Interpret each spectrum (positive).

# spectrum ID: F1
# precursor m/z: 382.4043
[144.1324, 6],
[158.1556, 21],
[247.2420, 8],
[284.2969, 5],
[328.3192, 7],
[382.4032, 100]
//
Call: The ion is C25H52NO+. This scan alone may not settle the call. Elutes at 636 s.

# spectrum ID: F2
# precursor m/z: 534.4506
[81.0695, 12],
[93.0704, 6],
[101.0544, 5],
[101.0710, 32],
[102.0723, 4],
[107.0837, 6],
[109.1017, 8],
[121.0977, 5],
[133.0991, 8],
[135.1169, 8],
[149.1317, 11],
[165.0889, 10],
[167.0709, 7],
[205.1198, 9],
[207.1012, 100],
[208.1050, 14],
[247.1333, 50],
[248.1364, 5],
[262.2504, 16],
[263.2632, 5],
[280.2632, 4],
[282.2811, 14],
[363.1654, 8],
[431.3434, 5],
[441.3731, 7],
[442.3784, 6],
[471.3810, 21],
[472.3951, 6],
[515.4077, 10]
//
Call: Ion formula probably C33H60NO4+. (p = 0.52). Elutes at 639 s.
Fragment ions: 81.0695 C6H9+; 93.0704 C7H9+; 109.1017 C8H13+; 135.1169 C10H15+; 149.1317 C11H17+; 167.0709 C9H11O3+; 207.1012 C12H15O3+; 247.1333 C15H19O3+; 280.2632 C18H34NO+; 441.3731 C30H49O2+ loss of C3H11NO2; 471.3810 C31H51O3+ loss of C2H9NO

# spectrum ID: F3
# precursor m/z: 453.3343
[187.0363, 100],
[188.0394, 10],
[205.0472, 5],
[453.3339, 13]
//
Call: Ion formula probably C28H46NaO3+. (p = 0.58). Elutes at 640 s.
Candidates for C28H46O3 [M+Na]+, with the chance of each: 11% Cc1c(O)cc2c(c1C=O)OC(C)(CCCC(C)CCCC(C)CCCC(C)C)CC2; 10% Cc1cc(O)c(C=O)c2c1OC(C)(CCCC(C)CCCC(C)CCCC(C)C)CC2; 6% CC(=O)c1c(O)ccc2c1OC(C)(CCCC(C)CCCC(C)CCCC(C)C)CC2; 4% CC(=O)c1cc2c(cc1O)OC(C)(CCCC(C)CCCC(C)CCCC(C)C)CC2; 69% not listed
Fragment ions: 187.0363 C9H8NaO3+; 453.3339 C28H46NaO3+ (precursor)

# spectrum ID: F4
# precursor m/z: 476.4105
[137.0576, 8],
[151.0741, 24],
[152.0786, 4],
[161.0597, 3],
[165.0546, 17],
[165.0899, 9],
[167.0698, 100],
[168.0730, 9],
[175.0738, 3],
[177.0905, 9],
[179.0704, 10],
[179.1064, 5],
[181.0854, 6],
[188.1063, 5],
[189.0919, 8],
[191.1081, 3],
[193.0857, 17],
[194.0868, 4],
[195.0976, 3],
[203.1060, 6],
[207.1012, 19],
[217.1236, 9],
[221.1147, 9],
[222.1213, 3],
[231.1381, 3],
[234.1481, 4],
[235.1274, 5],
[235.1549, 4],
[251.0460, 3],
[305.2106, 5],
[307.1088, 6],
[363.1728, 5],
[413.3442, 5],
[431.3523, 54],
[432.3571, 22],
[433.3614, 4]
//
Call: Losses from the precursor: C2H7N to 431.3523. Ranked ion formulas (unconfirmed): C30H54NO3+ 0.70. If right, neutral C30H53NO3, [M+H]+. Under C30H54NO3+: assigned ions: 431.3523 C28H47O3+, 305.2106 C19H29O3+, 234.1481 C14H20NO2+, 207.1012 C12H15O3+, 203.1060 C13H15O2+, 193.0857 C11H13O3+, 188.1063 C12H14NO+, 181.0854 C10H13O3+, 179.1064 C11H15O2+, 179.0704 C10H11O3+, 177.0905 C11H13O2+, 167.0698 C9H11O3+, 165.0899 C10H13O2+, 165.0546 C9H9O3+, 151.0741 C9H11O2+. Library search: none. Elutes at 640 s.

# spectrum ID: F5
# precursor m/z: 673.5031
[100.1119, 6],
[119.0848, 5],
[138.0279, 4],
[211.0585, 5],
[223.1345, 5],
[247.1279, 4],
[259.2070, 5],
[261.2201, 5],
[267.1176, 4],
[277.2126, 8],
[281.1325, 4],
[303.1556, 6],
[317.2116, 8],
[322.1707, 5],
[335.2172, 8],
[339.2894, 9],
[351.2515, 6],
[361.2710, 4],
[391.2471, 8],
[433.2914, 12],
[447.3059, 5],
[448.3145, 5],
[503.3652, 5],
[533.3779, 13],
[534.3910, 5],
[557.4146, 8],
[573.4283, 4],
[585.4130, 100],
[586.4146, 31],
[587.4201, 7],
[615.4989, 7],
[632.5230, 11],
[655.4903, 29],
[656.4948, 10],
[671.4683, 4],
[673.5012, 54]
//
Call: Ion formula probably C39H70NaO7+. (p = 0.54). Elutes at 641 s.
Candidates for C39H70O7 [M+Na]+, with the chance of each: 8% CCCCCCCCC1OC1CCCCCCCC(=O)OCCCOC(=O)CCCCCCCC1OC1CC1OC1CCCCC; 92% not listed
Fragment ions: 119.0848 C9H11+; 211.0585 C10H11O5+; 261.2201 C18H29O+; 277.2126 C16H30NaO2+; 303.1556 C16H24NaO4+; 317.2116 C20H29O3+; 335.2172 C18H32NaO4+; 339.2894 C21H39O3+; 361.2710 C21H38NaO3+; 391.2471 C23H35O5+; 433.2914 C24H42NaO5+; 447.3059 C25H44NaO5+; 533.3779 C30H54NaO6+; 557.4146 C33H58NaO5+; 585.4130 C34H58NaO6+ loss of C5H12O; 615.4989 C39H67O5+ loss of H3NaO2; 655.4903 C39H68NaO6+ loss of H2O; 673.5012 C39H70NaO7+ (precursor)

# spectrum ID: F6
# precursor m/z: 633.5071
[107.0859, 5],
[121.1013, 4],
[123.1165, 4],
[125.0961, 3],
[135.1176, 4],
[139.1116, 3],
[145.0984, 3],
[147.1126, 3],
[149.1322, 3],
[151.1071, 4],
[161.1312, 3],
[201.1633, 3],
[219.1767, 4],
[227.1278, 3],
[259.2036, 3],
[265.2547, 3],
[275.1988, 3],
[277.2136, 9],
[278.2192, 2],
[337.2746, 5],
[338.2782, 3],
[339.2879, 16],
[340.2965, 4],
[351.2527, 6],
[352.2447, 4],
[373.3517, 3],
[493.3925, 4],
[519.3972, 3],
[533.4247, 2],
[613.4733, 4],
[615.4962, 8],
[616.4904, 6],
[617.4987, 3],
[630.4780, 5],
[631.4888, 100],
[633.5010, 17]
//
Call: Ion formula probably C37H70NaO6+. This scan alone may not settle the call. Elutes at 641 s.

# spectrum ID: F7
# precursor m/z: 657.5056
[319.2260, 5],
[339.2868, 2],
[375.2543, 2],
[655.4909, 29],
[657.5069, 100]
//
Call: The ion is C39H70NaO6+. Elutes at 646 s.

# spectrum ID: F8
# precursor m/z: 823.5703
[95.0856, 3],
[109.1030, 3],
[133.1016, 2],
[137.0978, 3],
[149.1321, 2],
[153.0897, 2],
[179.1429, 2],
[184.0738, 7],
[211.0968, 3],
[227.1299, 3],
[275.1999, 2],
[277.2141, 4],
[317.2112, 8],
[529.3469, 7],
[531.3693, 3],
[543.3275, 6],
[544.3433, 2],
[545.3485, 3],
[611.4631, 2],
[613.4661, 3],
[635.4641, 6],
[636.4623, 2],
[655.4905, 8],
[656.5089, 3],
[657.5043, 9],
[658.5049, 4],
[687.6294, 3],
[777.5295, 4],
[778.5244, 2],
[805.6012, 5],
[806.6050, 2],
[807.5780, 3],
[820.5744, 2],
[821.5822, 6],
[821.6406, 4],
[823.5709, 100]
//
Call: Losses from the precursor: C2H6O to 777.5295. Low-mass fragments fit 149.1321 C11H17+, 133.1016 C10H13+, 95.0856 C7H11+. Formula: undetermined. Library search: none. Elutes at 647 s.

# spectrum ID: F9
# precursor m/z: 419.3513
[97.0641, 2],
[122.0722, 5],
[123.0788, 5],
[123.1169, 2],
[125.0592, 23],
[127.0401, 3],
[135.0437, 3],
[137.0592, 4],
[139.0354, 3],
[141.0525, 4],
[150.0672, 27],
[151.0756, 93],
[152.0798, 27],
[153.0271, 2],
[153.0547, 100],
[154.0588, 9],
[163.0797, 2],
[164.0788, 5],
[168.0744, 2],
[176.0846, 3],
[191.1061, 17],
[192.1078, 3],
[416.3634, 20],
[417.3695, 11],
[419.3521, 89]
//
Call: Ion C27H47O3+, likely [M+H]+ of C27H46O3; structure open. This scan alone may not settle the call. (p = 0.85). Elutes at 650 s.
Candidates for C27H46O3 [M+H]+, with the chance of each: 7% CCCCCCCCCCCCCCCCCCCCC1=CC(=O)C=C(OC)C1=O (in silico); 3% COc1c(O)cc(O)cc1CCC(C)CCCC(C)CCCC(C)CCC=C(C)C; 90% not listed
Fragment ions: 125.0592 C7H9O2+; 150.0672 C9H10O2+•; 151.0756 C9H11O2+; 153.0547 C8H9O3+; 191.1061 C12H15O2+; 419.3521 C27H47O3+ (precursor)

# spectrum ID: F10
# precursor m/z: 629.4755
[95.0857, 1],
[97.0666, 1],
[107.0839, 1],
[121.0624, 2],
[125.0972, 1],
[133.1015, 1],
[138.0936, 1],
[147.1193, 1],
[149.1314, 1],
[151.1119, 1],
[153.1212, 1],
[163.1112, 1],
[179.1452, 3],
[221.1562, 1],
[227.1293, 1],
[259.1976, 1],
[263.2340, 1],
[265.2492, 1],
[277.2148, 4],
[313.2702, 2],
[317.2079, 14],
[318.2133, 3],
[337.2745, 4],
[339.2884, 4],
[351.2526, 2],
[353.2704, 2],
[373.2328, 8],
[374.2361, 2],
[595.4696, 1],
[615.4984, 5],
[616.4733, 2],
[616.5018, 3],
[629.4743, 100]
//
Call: Ion formula probably C37H66NaO6+. Elutes at 650 s.
Fragment ions: 95.0857 C7H11+; 121.0624 C6H10NaO+; 133.1015 C10H13+; 149.1314 C11H17+; 151.1119 C10H15O+; 163.1112 C11H15O+; 263.2340 C16H32NaO+; 265.2492 C16H34NaO+; 277.2148 C18H29O2+; 317.2079 C18H30NaO3+; 337.2745 C21H37O3+; 339.2884 C21H39O3+; 351.2526 C21H35O4+; 373.2328 C21H34NaO4+; 629.4743 C37H66NaO6+ (precursor)

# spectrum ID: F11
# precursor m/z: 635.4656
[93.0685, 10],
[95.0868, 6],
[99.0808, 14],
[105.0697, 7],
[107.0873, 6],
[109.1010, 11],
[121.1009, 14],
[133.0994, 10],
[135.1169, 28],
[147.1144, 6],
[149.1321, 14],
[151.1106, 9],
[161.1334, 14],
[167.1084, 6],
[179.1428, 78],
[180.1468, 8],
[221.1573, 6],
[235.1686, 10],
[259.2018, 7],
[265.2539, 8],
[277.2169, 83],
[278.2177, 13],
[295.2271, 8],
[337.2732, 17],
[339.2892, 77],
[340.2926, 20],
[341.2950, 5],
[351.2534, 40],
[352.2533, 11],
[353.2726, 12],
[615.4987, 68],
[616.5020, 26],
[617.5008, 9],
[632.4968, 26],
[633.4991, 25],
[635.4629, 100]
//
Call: Low-mass fragments fit 149.1321 C11H17+, 135.1169 C10H15+, 121.1009 C9H13+, 109.1010 C8H13+, 105.0697 C8H9+, 99.0808 C6H11O+. Formula: undetermined. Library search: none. Elutes at 651 s.

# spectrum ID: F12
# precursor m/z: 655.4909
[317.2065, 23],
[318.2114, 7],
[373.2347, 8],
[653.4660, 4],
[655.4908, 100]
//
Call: Ion formula probably C39H68NaO6+. Elutes at 657 s.
Fragment ions: 317.2065 C18H30NaO3+; 655.4908 C39H68NaO6+ (precursor)

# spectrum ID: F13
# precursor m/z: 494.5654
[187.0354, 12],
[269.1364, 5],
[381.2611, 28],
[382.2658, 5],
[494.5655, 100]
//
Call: Ion formula probably C34H72N+. Elutes at 658 s.

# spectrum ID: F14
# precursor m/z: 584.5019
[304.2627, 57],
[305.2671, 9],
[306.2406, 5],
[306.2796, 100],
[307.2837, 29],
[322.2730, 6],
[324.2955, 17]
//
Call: Ion C38H66NO3+, likely [M+H]+ of C38H65NO3; structure open. (p = 0.84). Elutes at 660 s.
Candidates for C38H65NO3 [M+H]+, with the chance of each: 11% CCC=CCC=CCC=CCCCCCCCC(=O)NCCOC(=O)CCCCCCCC=CCC=CCCCCC (in silico); 89% not listed
Fragment ions: 304.2627 C20H34NO+; 306.2406 C19H32NO2+; 306.2796 C20H36NO+; 322.2730 C20H36NO2+

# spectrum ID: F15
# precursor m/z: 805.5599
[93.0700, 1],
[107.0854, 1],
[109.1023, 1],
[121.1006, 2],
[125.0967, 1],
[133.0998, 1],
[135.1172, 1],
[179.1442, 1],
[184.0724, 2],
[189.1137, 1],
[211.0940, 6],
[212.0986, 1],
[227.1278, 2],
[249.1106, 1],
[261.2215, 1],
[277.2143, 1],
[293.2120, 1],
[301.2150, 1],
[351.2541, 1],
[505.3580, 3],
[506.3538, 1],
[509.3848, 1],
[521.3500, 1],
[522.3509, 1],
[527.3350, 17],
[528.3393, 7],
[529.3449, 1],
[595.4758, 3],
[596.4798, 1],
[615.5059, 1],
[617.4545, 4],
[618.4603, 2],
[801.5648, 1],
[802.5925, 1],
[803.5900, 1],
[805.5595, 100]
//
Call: Low-mass fragments fit 135.1172 C10H15+, 125.0967 C8H13O+, 121.1006 C9H13+, 107.0854 C8H11+. Formula: undetermined. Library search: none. Elutes at 666 s.

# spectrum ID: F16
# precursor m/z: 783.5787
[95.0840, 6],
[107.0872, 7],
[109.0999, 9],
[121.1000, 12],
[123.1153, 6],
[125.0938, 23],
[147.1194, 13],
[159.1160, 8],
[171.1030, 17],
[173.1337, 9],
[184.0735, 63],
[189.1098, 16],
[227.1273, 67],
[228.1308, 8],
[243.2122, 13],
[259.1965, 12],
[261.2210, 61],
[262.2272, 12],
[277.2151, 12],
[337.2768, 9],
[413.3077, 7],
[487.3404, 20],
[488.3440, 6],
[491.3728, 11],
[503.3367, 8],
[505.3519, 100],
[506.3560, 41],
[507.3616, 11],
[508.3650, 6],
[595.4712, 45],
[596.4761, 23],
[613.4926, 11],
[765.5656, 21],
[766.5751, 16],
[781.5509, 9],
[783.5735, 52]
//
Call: Losses from the precursor: H2O to 765.5656. Low-mass fragments fit 159.1160 C12H15+. Formula: undetermined. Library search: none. Elutes at 666 s.

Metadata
Source given for the study: food metagenome
Mass spectrometer: maXis
Preparation in this study: Ethanol extraction of food samples; C18 reversed-phase UHPLC, Bruker maXis Impact QTOF, positive-mode data-dependent LC-MS/MS.
Material: Grain_mixtures_zoo_foods_soy_base
Food description: mazuri wild herbivore boost supplement 35
Extract: ethanol
Method: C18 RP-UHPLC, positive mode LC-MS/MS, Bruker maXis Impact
Dataset: GFOP - Food - Plate22 grain complex
